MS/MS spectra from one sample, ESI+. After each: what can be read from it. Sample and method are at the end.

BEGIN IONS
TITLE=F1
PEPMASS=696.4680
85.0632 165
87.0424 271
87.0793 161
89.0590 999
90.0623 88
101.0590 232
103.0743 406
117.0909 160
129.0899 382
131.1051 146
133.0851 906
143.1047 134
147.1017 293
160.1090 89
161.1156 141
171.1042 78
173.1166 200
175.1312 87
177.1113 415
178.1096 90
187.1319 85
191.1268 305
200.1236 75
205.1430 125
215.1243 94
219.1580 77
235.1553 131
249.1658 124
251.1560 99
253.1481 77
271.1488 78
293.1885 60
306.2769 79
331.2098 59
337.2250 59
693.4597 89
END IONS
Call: Ranked ion formulas (unconfirmed): C38H66NO10+ (score 0.52, explains 88%). Under C38H66NO10+: fragments: 331.2098 C17H31O6+, 306.2769 C20H36NO+, 293.1885 C21H25O+, 219.1580 C11H23O4+, 205.1430 C10H21O4+, 191.1268 C9H19O4+, 187.1319 C10H19O3+, 175.1312 C9H19O3+, 173.1166 C9H17O3+, 161.1156 C8H17O3+, 143.1047 C8H15O2+, 131.1051 C7H15O2+, 129.0899 C7H13O2+, 117.0909 C6H13O2+, 103.0743 C5H11O2+, 101.0590 C5H9O2+, 87.0793 C5H11O+, 87.0424 C4H7O2+, 85.0632 C5H9O+. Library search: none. tR 6.9 min.

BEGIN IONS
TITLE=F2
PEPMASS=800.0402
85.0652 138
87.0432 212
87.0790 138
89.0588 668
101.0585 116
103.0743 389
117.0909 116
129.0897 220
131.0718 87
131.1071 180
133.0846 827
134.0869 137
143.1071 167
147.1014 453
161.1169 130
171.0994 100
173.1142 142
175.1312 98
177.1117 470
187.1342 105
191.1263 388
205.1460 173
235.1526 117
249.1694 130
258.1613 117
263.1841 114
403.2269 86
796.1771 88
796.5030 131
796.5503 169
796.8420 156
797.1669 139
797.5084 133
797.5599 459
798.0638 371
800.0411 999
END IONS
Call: Fragments with one fitting formula: 161.1169 C8H17O3+, 147.1014 C7H15O3+, 117.0909 C6H13O2+, 89.0588 C4H9O2+, 87.0432 C4H7O2+, 85.0652 C5H9O+. Often a marker: 89.0588 (polyethylene glycol unit); isomers are possible. No confident formula. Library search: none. tR 6.9 min.

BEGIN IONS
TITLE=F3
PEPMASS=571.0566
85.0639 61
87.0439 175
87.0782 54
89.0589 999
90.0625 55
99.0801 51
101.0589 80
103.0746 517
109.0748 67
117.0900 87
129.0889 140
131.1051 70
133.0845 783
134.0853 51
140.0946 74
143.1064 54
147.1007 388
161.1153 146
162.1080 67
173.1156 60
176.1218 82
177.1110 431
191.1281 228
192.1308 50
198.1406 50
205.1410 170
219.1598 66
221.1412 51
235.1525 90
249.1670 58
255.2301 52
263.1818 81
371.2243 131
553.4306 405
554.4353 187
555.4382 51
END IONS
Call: Fragments with one fitting formula: 143.1064 C8H15O2+, 109.0748 C6H9N2+, 99.0801 C6H11O+, 89.0589 C4H9O2+, 87.0439 C4H7O2+. Often a marker: 89.0589 (polyethylene glycol unit); isomers are possible. No confident formula. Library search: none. tR 6.9 min.

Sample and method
Organism or sample type: Homo sapiens
Mass spectrometer: maXis
Study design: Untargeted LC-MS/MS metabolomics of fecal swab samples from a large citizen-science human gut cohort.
Material: feces
Extract: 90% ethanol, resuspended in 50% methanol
Study: AmericanGut3K dataset
